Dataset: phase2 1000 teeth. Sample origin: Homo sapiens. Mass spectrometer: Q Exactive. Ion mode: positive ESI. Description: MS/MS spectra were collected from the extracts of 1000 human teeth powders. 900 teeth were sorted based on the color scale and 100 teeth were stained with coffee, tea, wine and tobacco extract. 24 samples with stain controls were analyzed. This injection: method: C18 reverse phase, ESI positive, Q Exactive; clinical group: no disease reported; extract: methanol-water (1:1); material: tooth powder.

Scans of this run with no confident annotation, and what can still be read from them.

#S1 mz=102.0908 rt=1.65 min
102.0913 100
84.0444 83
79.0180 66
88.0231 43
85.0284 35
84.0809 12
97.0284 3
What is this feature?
The ion is C5H12NO+. May be an in-source fragment.

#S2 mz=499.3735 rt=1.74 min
499.3734 100 C27H51N2O6+ (precursor)
116.1068 81 C6H14NO+
102.0912 76 C5H12NO+
123.1167 18 C9H15+
84.0808 14 C5H10N+
86.0601 8 C4H8NO+
302.1960 7 C15H28NO5+
184.1693 6 C11H22NO+
86.0965 6 C5H12N+
142.1224 5 C8H16NO+
Which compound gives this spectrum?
Best ion formula, uncertain: C27H51N2O6+.

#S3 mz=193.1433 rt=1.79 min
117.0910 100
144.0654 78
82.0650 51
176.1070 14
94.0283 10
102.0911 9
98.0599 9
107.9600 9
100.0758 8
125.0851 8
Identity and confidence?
Best ion formula, uncertain: C9H21O4+.
